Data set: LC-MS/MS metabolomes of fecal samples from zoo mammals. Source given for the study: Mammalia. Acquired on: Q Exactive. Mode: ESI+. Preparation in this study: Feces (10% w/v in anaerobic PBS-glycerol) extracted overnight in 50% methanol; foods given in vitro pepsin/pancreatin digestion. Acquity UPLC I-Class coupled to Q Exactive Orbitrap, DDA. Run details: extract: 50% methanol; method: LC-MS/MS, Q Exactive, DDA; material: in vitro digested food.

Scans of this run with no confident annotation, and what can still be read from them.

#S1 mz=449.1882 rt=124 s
173.1285 100 [C8H17N2O2+] | 86.0965 22 [C5H12N+] | 249.0715 11 [C8H13N2O7+] | 134.0447 11 [C4H8NO4+] | 201.1232 10 [C9H17N2O3+] |
231.0611 6 [C8H11N2O6+] | 88.0394 6 [C3H6NO2+] | 214.0347 5 [C8H8NO6+] | 60.0447 4 [C2H6NO+] | 189.0506 4 [C6H9N2O5+]
Assignment: Ion C17H29N4O10+, likely [M+H]+ of C17H28N4O10; structure open. Likely class: Polypeptides.
Candidates for C17H28N4O10 [M+H]+, with the chance of each: 0.09 CCC(C)C(NC(=O)C(N)CO)C(=O)NC(CC(=O)O)C(=O)NC(CC(=O)O)C(=O)O (in silico) | 0.05 CC(C)CC(NC(=O)C(N)CO)C(=O)NC(CC(=O)O)C(=O)NC(CC(=O)O)C(=O)O (in silico) | 0.86 not listed

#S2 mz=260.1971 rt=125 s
147.1128 100 [C6H15N2O2+] | 86.0964 68 [C5H12N+] | 129.1022 50 [C6H13N2O+] | 130.0863 45 [C6H12NO2+] | 84.0808 30 [C5H10N+] |
260.1968 15 [precursor] | 101.1073 4 | 242.1859 3 | 130.0500 3 | 147.0767 3
Assignment: Ion C12H26N3O3+, likely [M+H]+ of C12H25N3O3; structure open. Likely class: Carboxylic acids and derivatives.
Candidates for C12H25N3O3 [M+H]+, with the chance of each: 0.20 isoleucyl-lysine, CCC(C)C(N)C(=O)NC(CCCCN)C(=O)O | 0.12 leucyllysine, CC(C)CC(N)C(=O)NC(CCCCN)C(=O)O | 0.68 not listed

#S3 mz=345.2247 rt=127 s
345.2242 100 [precursor] | 72.0809 70 [C4H10N+] | 232.1402 54 [C8H18N5O3+] | 86.0964 53 [C5H12N+] | 70.0652 51 [C4H8N+] |
185.1648 43 [C10H21N2O+] | 171.1491 42 [C9H19N2O+] | 328.1976 32 [C14H26N5O4+ (NH3 lost)] | 215.1139 23 [C8H15N4O3+] | 60.0560 16
Assignment: Tentatively Arg-Gly-Ile, CCC(C)C(NC(=O)CNC(=O)C(N)CCCN=C(N)N)C(=O)O or a related isomer (C14H28N6O4, [M+H]+).
Candidates for C14H28N6O4 [M+H]+, with the chance of each: 0.07 Arg-Gly-Ile, CCC(C)C(NC(=O)CNC(=O)C(N)CCCN=C(N)N)C(=O)O | 0.03 Arg-Gly-Leu, CC(C)CC(NC(=O)CNC(=O)C(N)CCCN=C(N)N)C(=O)O | 0.90 not listed

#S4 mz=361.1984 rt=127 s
175.1189 100 [C6H15N4O2+] | 361.1981 88 [precursor] | 86.0964 43 [C5H12N+] | 187.1440 36 [C9H19N2O2+] | 159.0915 34 [C10H11N2+] |
344.1713 24 [C17H22N5O3+ (NH3 lost)] | 299.1499 23 [C16H19N4O2+ (CH6N2O lost)] | 197.1285 23 [C10H17N2O2+] | 70.0652 22 [C4H8N+] | 120.0656 19 [C4H10NO3+]
Assignment: Tentatively tryptophylarginine, NC(N)=NCCCC(NC(=O)C(N)Cc1c[nH]c2ccccc12)C(=O)O or a related isomer (C17H24N6O3, [M+H]+). Likely class: Carboxylic acids and derivatives.
Candidates for C17H24N6O3 [M+H]+, with the chance of each: 0.53 tryptophylarginine, NC(N)=NCCCC(NC(=O)C(N)Cc1c[nH]c2ccccc12)C(=O)O | 0.10 N=C(N)NCCCC(N)C(=O)NC(Cc1c[nH]c2ccccc12)C(=O)O | 0.37 not listed

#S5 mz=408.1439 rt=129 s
150.0584 100 [C5H12NO2S+] | 84.0444 65 [C4H6NO+] | 104.0528 47 [C4H10NS+] | 231.0976 42 [C9H15N2O5+] | 195.0763 42 [C9H11N2O3+] |
213.0869 40 [C9H13N2O4+] | 102.0550 34 [C4H8NO2+] | 133.0318 30 [C5H9O2S+] | 167.0815 25 [C8H11N2O2+] | 241.0816 23 [C10H13N2O5+]
Assignment: Tentatively Glu-Glu-Met, CSCCC(NC(=O)C(CCC(=O)O)NC(=O)C(N)CCC(=O)O)C(=O)O or a related isomer (C15H25N3O8S, [M+H]+).
Candidates for C15H25N3O8S [M+H]+, with the chance of each: 0.50 Glu-Glu-Met, CSCCC(NC(=O)C(CCC(=O)O)NC(=O)C(N)CCC(=O)O)C(=O)O | 0.50 not listed

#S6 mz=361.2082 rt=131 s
86.0964 100 [C5H12N+] | 197.1285 44 [C10H17N2O2+] | 120.0656 43 [C4H10NO3+] | 196.1444 40 [C10H18N3O+] | 201.1233 30 [C9H17N2O3+] |
215.1390 24 [C10H19N2O3+] | 214.1548 23 [C10H20N3O2+] | 187.1443 22 [C9H19N2O2+] | 74.0601 15 [C3H8NO+] | 131.1179 14 [C6H15N2O+]
Assignment: Ion C15H29N4O6+, likely [M+H]+ of C15H28N4O6; structure open.
Candidates for C15H28N4O6 [M+H]+, with the chance of each: 0.11 Gln-Leu-Thr, CC(C)CC(NC(=O)C(N)CCC(N)=O)C(=O)NC(C(=O)O)C(C)O | 0.08 Gln-Ile-Thr, CCC(C)C(NC(=O)C(N)CCC(N)=O)C(=O)NC(C(=O)O)C(C)O | 0.81 not listed

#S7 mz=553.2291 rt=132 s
104.0528 100 [C4H10NS+] | 159.0765 39 [C6H11N2O3+] | 251.1059 29 | 340.1618 24 [C14H22N5O5+] | 198.0871 23 [C8H12N3O3+] |
285.1196 22 [C11H17N4O5+] | 86.0601 20 [C4H8NO+] | 233.0952 19 | 131.0817 17 [C5H11N2O2+] | 145.0609 16 [C5H9N2O3+]
Assignment: Ion C20H37N6O10S+, likely [M+H]+ of C20H36N6O10S; structure open.

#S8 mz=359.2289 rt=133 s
147.0764 100 [C5H11N2O3+] | 185.1648 65 [C10H21N2O+] | 86.0964 65 [C5H12N+] | 130.0499 63 [C5H8NO3+] | 72.0808 34 [C4H10N+] |
260.1605 12 [C11H22N3O4+ (C5H9NO lost)] | 213.1597 7 [C11H21N2O2+] | 84.0444 7 [C4H6NO+] | 101.0709 5 [C4H9N2O+] | 70.0653 3
Assignment: Ion C16H31N4O5+, likely [M+H]+ of C16H30N4O5; structure open. Likely class: Polypeptides.
Candidates for C16H30N4O5 [M+H]+, with the chance of each: 0.21 Val-Leu-Gln, CC(C)CC(NC(=O)C(N)C(C)C)C(=O)NC(CCC(N)=O)C(=O)O | 0.12 Val-Ile-Gln, CCC(C)C(NC(=O)C(N)C(C)C)C(=O)NC(CCC(N)=O)C(=O)O | 0.67 not listed

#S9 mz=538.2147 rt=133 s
120.0807 100 [C8H10N+] | 249.1232 52 [C13H17N2O3+] | 245.0766 30 [C9H13N2O6+] | 277.1181 27 [C14H17N2O4+] | 228.0501 24 [C9H10NO6+] |
203.0660 21 [C7H11N2O5+] | 262.1031 17 [C9H16N3O6+] | 148.0604 15 [C5H10NO4+] | 102.0549 13 [C4H8NO2+] | 129.1022 13 [C6H13N2O+]
Assignment: Ion C23H32N5O10+, likely [M+H]+ of C23H31N5O10; structure open. Likely class: Polypeptides.
Candidates for C23H31N5O10 [M+H]+, with the chance of each: 0.22 NC(=O)CC(NC(=O)C(CCC(=O)O)NC(=O)C(N)Cc1ccccc1)C(=O)NC(CCC(=O)O)C(=O)O (in silico) | 0.78 not listed

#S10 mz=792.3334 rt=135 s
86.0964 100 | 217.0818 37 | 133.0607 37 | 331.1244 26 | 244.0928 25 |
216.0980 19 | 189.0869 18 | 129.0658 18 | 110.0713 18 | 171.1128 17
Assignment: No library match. Formula: undetermined. By mass alone: 171.1128 C8H15N2O2+, 129.0658 C5H9N2O2+, 110.0713 C5H8N3+, 86.0964 C5H12N+.

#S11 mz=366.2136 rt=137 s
156.0768 100 [C6H10N3O2+] | 110.0713 39 [C5H8N3+] | 253.1293 38 [C11H17N4O3+] | 235.1188 36 [C11H15N4O2+] | 70.0652 29 [C4H8N+] |
183.1492 13 [C10H19N2O+] | 86.0964 11 [C5H12N+] | 211.1440 7 [C11H19N2O2+] | 129.1022 3 | 157.0810 3
Assignment: Tentatively CC(C)CC(N)C(=O)N1CCCC1C(=O)NC(Cc1cnc[nH]1)C(=O)O or a related isomer (C17H27N5O4, [M+H]+).
Candidates for C17H27N5O4 [M+H]+, with the chance of each: 0.45 CC(C)CC(N)C(=O)N1CCCC1C(=O)NC(Cc1cnc[nH]1)C(=O)O | 0.06 CCC(C)C(N)C(=O)N1CCCC1C(=O)NC(Cc1cnc[nH]1)C(=O)O | 0.49 not listed

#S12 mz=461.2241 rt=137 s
86.0965 100 [C5H12N+] | 201.0869 78 [C8H13N2O4+] | 215.1390 62 [C10H19N2O3+] | 243.1339 30 [C11H19N2O4+] | 90.0550 25 [C3H8NO2+] |
72.0809 23 [C4H10N+] | 129.1022 22 [C6H13N2O+] | 102.0549 21 [C4H8NO2+] | 84.0808 17 [C5H10N+] | 241.0815 16 [C10H13N2O5+]
Assignment: Ion C19H33N4O9+, likely [M+H]+ of C19H32N4O9; structure open.
Candidates for C19H32N4O9 [M+H]+, with the chance of each: 0.15 CC(C)CC(N)C(=O)NC(CCC(=O)O)C(=O)NC(CCC(=O)O)C(=O)NC(C)C(=O)O (in silico) | 0.85 not listed

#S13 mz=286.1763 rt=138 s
70.0652 100 [C4H8N+] | 141.1022 40 [C7H13N2O+] | 169.0972 25 [C8H13N2O2+] | 215.1390 9 [C10H19N2O3+ (C3H5NO lost)] | 86.0965 8 [C5H12N+] |
189.1233 8 [C8H17N2O3+ (C5H7NO lost)] | 72.0808 4 [C4H10N+] | 156.0767 3 | 286.1760 3 [precursor] | 118.0863 3
Assignment: Tentatively Ala-Pro-Val, CC(N)C(=O)N1CCCC1C(=O)NC(C(=O)O)C(C)C or a related isomer (C13H23N3O4, [M+H]+).
Candidates for C13H23N3O4 [M+H]+, with the chance of each: 0.64 Ala-Pro-Val, CC(N)C(=O)N1CCCC1C(=O)NC(C(=O)O)C(C)C | 0.36 not listed

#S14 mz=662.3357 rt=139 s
84.0808 100 [C5H10N+] | 129.1022 63 [C6H13N2O+] | 247.1288 23 [C10H19N2O5+] | 217.0819 21 [C8H13N2O5+] | 332.1085 19 [C12H18N3O8+] |
200.1394 15 [C9H18N3O2+] | 101.1074 12 [C5H13N2+] | 189.0866 12 [C7H13N2O4+] | 86.0965 11 [C5H12N+] | 132.1019 8 [C6H14NO2+]
Assignment: Best ion formula, uncertain: C27H48N7O12+. The call may need more than this one scan.
Candidates for C27H47N7O12 [M+H]+, with the chance of each: 0.12 CC(C)C(NC(=O)C(CCC(=O)O)NC(=O)C(NC(=O)C(NC(=O)C(NC(=O)C(N)CC(N)=O)C(C)C)C(C)O)C(C)O)C(=O)O (in silico) | 0.88 not listed

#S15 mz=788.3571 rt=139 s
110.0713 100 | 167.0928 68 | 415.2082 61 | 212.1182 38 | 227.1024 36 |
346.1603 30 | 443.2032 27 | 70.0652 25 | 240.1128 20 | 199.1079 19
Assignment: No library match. Formula: undetermined. By mass alone: 167.0928 C7H11N4O+, 110.0713 C5H8N3+, 70.0652 C4H8N+.

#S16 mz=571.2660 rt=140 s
110.0713 100 [C5H8N3+] | 155.0927 61 [C6H11N4O+] | 266.1246 49 [C11H16N5O3+] | 249.0983 43 [C11H13N4O3+] | 285.1555 17 [C12H21N4O4+] |
150.0584 16 [C5H12NO2S+] | 72.0809 13 [C4H10N+] | 248.1140 13 [C11H14N5O2+] | 305.1352 11 | 186.0872 10 [C7H12N3O3+]
Assignment: Tentatively CSCCC(NC(=O)C(NC(=O)CNC(=O)C(CCC(N)=O)NC(=O)C(N)Cc1cnc[nH]1)C(C)C)C(=O)O or a related isomer (C23H38N8O7S, [M+H]+). Likely class: Polypeptides.
Candidates for C23H38N8O7S [M+H]+, with the chance of each: 0.60 CSCCC(NC(=O)C(NC(=O)CNC(=O)C(CCC(N)=O)NC(=O)C(N)Cc1cnc[nH]1)C(C)C)C(=O)O | 0.40 not listed

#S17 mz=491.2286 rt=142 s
104.0528 100 [C4H10NS+] | 204.0979 74 [C7H14N3O4+] | 147.0764 45 [C5H11N2O3+] | 187.0714 41 [C7H11N2O4+] | 72.0808 25 [C4H10N+] |
130.0499 19 [C5H8NO3+] | 170.0448 15 [C7H8NO4+] | 56.0499 13 [C3H6N+] | 157.0972 13 [C7H13N2O2+] | 189.0693 11
Assignment: Ion C19H35N6O7S+, likely [M+H]+ of C19H34N6O7S; structure open. Likely class: Polypeptides.
Candidates for C19H34N6O7S [M+H]+, with the chance of each: 0.12 CSCCC(NC(=O)CNC(=O)C(N)C(C)C)C(=O)NCC(=O)NC(CCC(N)=O)C(=O)O | 0.07 CSCCC(NC(=O)C(NC(=O)CN)C(C)C)C(=O)NCC(=O)NC(CCC(N)=O)C(=O)O (in silico) | 0.81 not listed

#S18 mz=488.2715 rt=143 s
70.0653 100 [C4H8N+] | 318.1295 54 [C12H20N3O7+] | 86.0601 52 [C4H8NO+] | 171.0764 46 [C7H11N2O3+] | 185.0921 45 [C8H13N2O3+] |
304.1501 40 [C12H22N3O6+] | 268.1289 23 [C12H18N3O4+] | 157.0973 22 [C7H13N2O2+] | 86.0965 20 [C5H12N+] | 207.0973 16 [C7H15N2O5+]
Assignment: Tentatively CC(C)CC(N)C(=O)NC(C)C(=O)N1CCCC1C(=O)NC(CO)C(=O)NC(C(=O)O)C(C)O or a related isomer (C21H37N5O8, [M+H]+). Likely class: Polypeptides.
Candidates for C21H37N5O8 [M+H]+, with the chance of each: 0.17 CC(C)CC(N)C(=O)NC(C)C(=O)N1CCCC1C(=O)NC(CO)C(=O)NC(C(=O)O)C(C)O | 0.06 CC(C)CC(NC(=O)C(C)N)C(=O)N1CCCC1C(=O)NC(CO)C(=O)NC(C(=O)O)C(C)O (in silico) | 0.04 CCC(C)C(NC(=O)C(C)N)C(=O)N1CCCC1C(=O)NC(CO)C(=O)NC(C(=O)O)C(C)O (in silico) | 0.73 not listed

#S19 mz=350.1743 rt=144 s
116.0706 100 [C5H10NO2+] | 70.0652 78 [C4H8N+] | 203.1212 70 [C9H19N2OS+] | 136.0757 52 [C8H10NO+] | 207.1126 33 [C11H15N2O2+] |
279.1338 32 | 104.0528 31 [C4H10NS+] | 158.0999 30 [C8H16NS+] | 86.0965 24 [C5H12N+] | 141.1023 23 [C7H13N2O+]
Assignment: Ion C14H28N3O5S+, likely [M+H]+ of C14H27N3O5S; structure open. Likely class: Carboxylic acids and derivatives.
Candidates for C14H27N3O5S [M+H]+, with the chance of each: 0.10 Met-Val-Thr, CSCCC(N)C(=O)NC(C(=O)NC(C(=O)O)C(C)O)C(C)C | 0.05 Met-Ile-Ser, CCC(C)C(NC(=O)C(N)CCSC)C(=O)NC(CO)C(=O)O | 0.85 not listed

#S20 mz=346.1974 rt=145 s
86.0965 100 [C5H12N+] | 72.0809 74 [C4H10N+] | 185.1649 71 [C10H21N2O+] | 120.0808 11 [C8H10N+] | 247.1289 10 [C10H19N2O5+ (C5H9NO lost)] |
70.0653 9 [C4H8N+] | 213.1596 7 [C11H21N2O2+] | 233.1147 4 | 129.1022 3 | 171.1126 3
Assignment: Ion C15H28N3O6+, likely [M+H]+ of C15H27N3O6; structure open. Likely class: Polypeptides.
Candidates for C15H27N3O6 [M+H]+, with the chance of each: 0.11 Val-Leu-Asp, CC(C)CC(NC(=O)C(N)C(C)C)C(=O)NC(CC(=O)O)C(=O)O | 0.05 Val-Ile-Asp, CCC(C)C(NC(=O)C(N)C(C)C)C(=O)NC(CC(=O)O)C(=O)O | 0.03 Leu-Val-Asp, CC(C)CC(N)C(=O)NC(C(=O)NC(CC(=O)O)C(=O)O)C(C)C | 0.81 not listed

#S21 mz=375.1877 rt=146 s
86.0965 100 [C5H12N+] | 132.1020 54 [C6H14NO2+] | 84.0809 50 [C5H10N+] | 226.0821 36 [C9H12N3O4+] | 198.0874 33 [C8H12N3O3+] |
84.0444 27 [C4H6NO+] | 181.0608 24 [C8H9N2O3+] | 244.0928 20 [C9H14N3O5+] | 357.1768 20 [C15H25N4O6+ (H2O lost)] | 101.0710 18 [C4H9N2O+]
Assignment: Tentatively Asn-Glu-Ile, CCC(C)C(NC(=O)C(CCC(=O)O)NC(=O)C(N)CC(N)=O)C(=O)O or a related isomer (C15H26N4O7, [M+H]+).
Candidates for C15H26N4O7 [M+H]+, with the chance of each: 0.34 Asn-Glu-Ile, CCC(C)C(NC(=O)C(CCC(=O)O)NC(=O)C(N)CC(N)=O)C(=O)O | 0.03 Asn-Glu-Leu, CC(C)CC(NC(=O)C(CCC(=O)O)NC(=O)C(N)CC(N)=O)C(=O)O | 0.63 not listed

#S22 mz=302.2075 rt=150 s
86.0965 100 [C5H12N+] | 185.1649 57 [C10H21N2O+] | 72.0809 36 [C4H10N+] | 189.1233 12 [C8H17N2O3+] | 70.0652 7 [C4H8N+] |
213.1599 6 [C11H21N2O2+ (C3H7NO2 lost)] | 129.1022 3 | 87.0996 3 | 186.1687 3 | 69.0701 3
Assignment: Tentatively Ile-Val-Ala, CCC(C)C(N)C(=O)NC(C(=O)NC(C)C(=O)O)C(C)C or a related isomer (C14H27N3O4, [M+H]+). Likely class: Polypeptides.
Candidates for C14H27N3O4 [M+H]+, with the chance of each: 0.24 Ile-Val-Ala, CCC(C)C(N)C(=O)NC(C(=O)NC(C)C(=O)O)C(C)C | 0.04 Val-Ile-Ala, CCC(C)C(NC(=O)C(N)C(C)C)C(=O)NC(C)C(=O)O | 0.03 Leu-Val-Ala, CC(C)CC(N)C(=O)NC(C(=O)NC(C)C(=O)O)C(C)C | 0.69 not listed

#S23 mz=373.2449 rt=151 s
86.0964 100 [C5H12N+] | 147.0764 93 [C5H11N2O3+] | 130.0499 53 [C5H8NO3+] | 199.1805 44 [C11H23N2O+] | 260.1604 20 [C11H22N3O4+] |
84.0444 7 [C4H6NO+] | 101.0709 6 [C4H9N2O+] | 70.0652 5 [C4H8N+] | 227.1754 4 [C12H23N2O2+] | 243.1338 4 [C11H19N2O4+]
Assignment: Tentatively Ile-Ile-Gln, CCC(C)C(N)C(=O)NC(C(=O)NC(CCC(N)=O)C(=O)O)C(C)CC or a related isomer (C17H32N4O5, [M+H]+). Likely class: Polypeptides.
Candidates for C17H32N4O5 [M+H]+, with the chance of each: 0.12 Leu-Leu-Gln, CC(C)CC(N)C(=O)NC(CC(C)C)C(=O)NC(CCC(N)=O)C(=O)O | 0.09 Ile-Ile-Gln, CCC(C)C(N)C(=O)NC(C(=O)NC(CCC(N)=O)C(=O)O)C(C)CC | 0.08 Leu-Ile-Gln, CCC(C)C(NC(=O)C(N)CC(C)C)C(=O)NC(CCC(N)=O)C(=O)O | 0.07 Ile-Leu-Gln, CCC(C)C(N)C(=O)NC(CC(C)C)C(=O)NC(CCC(N)=O)C(=O)O | 0.64 not listed

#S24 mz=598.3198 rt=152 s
357.1765 100 [C15H25N4O6+] | 155.0815 84 [C7H11N2O2+] | 260.1240 81 [C10H18N3O5+] | 127.0866 66 [C6H11N2O+] | 209.1396 65 [C10H17N4O+] |
86.0964 59 [C5H12N+] | 110.0713 56 [C5H8N3+] | 70.0653 53 [C4H8N+] | 237.1345 29 [C11H17N4O2+] | 414.1978 20 [C17H28N5O7+]
Assignment: Ion C26H44N7O9+, likely [M+H]+ of C26H43N7O9; structure open. Likely class: Polypeptides.

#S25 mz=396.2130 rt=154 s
136.0757 100 [C8H10NO+] | 86.0964 74 [C5H12N+] | 120.0808 31 [C8H10N+] | 249.1595 26 [C14H21N2O2+] | 249.1230 13 [C13H17N2O3+] |
265.1182 11 [C13H17N2O4+] | 283.1287 7 [C13H19N2O5+] | 231.0968 5 [C9H15N2O5+] | 102.0550 4 [C4H8NO2+] | 120.0670 4
Assignment: Tentatively Leu-Tyr-Thr, CC(C)CC(N)C(=O)NC(Cc1ccc(O)cc1)C(=O)NC(C(=O)O)C(C)O or a related isomer (C19H29N3O6, [M+H]+).

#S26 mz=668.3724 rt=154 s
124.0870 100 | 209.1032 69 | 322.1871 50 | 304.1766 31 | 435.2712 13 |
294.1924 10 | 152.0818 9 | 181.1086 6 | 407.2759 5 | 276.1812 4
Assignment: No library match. Tentative formulas, best first: C29H50N9O9+ 0.14. By mass alone: 152.0818 C7H10N3O+, 124.0870 C6H10N3+.

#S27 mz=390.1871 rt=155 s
86.0964 100 [C5H12N+] | 132.1019 95 [C6H14NO2+] | 84.0444 70 [C4H6NO+] | 195.0764 49 [C9H11N2O3+] | 231.0961 43 |
102.0549 37 [C4H8NO2+] | 213.0870 37 [C9H13N2O4+] | 243.1336 30 [C11H19N2O4+] | 241.0818 29 [C10H13N2O5+] | 167.0816 20 [C8H11N2O2+]
Assignment: Tentatively Glu-Glu-Leu, CC(C)CC(NC(=O)C(CCC(=O)O)NC(=O)C(N)CCC(=O)O)C(=O)O or a related isomer (C16H27N3O8, [M+H]+). Likely class: Polypeptides.
Candidates for C16H27N3O8 [M+H]+, with the chance of each: 0.34 Glu-Glu-Leu, CC(C)CC(NC(=O)C(CCC(=O)O)NC(=O)C(N)CCC(=O)O)C(=O)O | 0.10 Glu-Glu-Ile, CCC(C)C(NC(=O)C(CCC(=O)O)NC(=O)C(N)CCC(=O)O)C(=O)O | 0.56 not listed

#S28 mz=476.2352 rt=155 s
86.0965 100 [C5H12N+] | 189.1233 72 [C8H17N2O3+] | 132.1019 70 [C6H14NO2+] | 199.0713 59 [C8H11N2O4+] | 143.1178 53 [C7H15N2O+] |
102.0550 47 [C4H8NO2+] | 224.1027 36 [C10H14N3O3+] | 70.0653 30 [C4H8N+] | 171.0765 27 [C7H11N2O3+] | 270.1082 26 [C11H16N3O5+]
Assignment: Ion C19H34N5O9+, likely [M+H]+ of C19H33N5O9; structure open. A better scan would help confirm this.

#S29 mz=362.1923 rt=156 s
203.1025 100 [C8H15N2O4+] | 70.0652 46 [C4H8N+] | 110.0713 35 [C5H8N3+] | 140.0706 25 [C7H10NO2+] | 231.0975 23 [C9H15N2O5+] |
86.0964 23 [C5H12N+] | 168.0656 22 [C8H10NO3+] | 74.0601 21 [C3H8NO+] | 243.1339 20 [C11H19N2O4+] | 185.0920 18 [C8H13N2O3+]
Assignment: Tentatively Thr-Glu-Ile, CCC(C)C(NC(=O)C(CCC(=O)O)NC(=O)C(N)C(C)O)C(=O)O or a related isomer (C15H27N3O7, [M+H]+). Likely class: Polypeptides.
Candidates for C15H27N3O7 [M+H]+, with the chance of each: 0.25 Thr-Glu-Leu, CC(C)CC(NC(=O)C(CCC(=O)O)NC(=O)C(N)C(C)O)C(=O)O | 0.09 Thr-Glu-Ile, CCC(C)C(NC(=O)C(CCC(=O)O)NC(=O)C(N)C(C)O)C(=O)O | 0.66 not listed

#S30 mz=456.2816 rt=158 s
173.0921 100 [C7H13N2O3+] | 70.0652 60 [C4H8N+] | 230.1135 57 [C9H16N3O4+] | 213.1596 33 [C11H21N2O2+] | 185.1649 28 [C10H21N2O+] |
86.0964 28 [C5H12N+] | 244.1291 18 [C10H18N3O4+] | 169.0972 12 [C8H13N2O2+] | 213.0866 9 [C9H13N2O4+] | 199.1806 7 [C11H23N2O+]
Assignment: Best ion formula, uncertain: C21H38N5O6+.
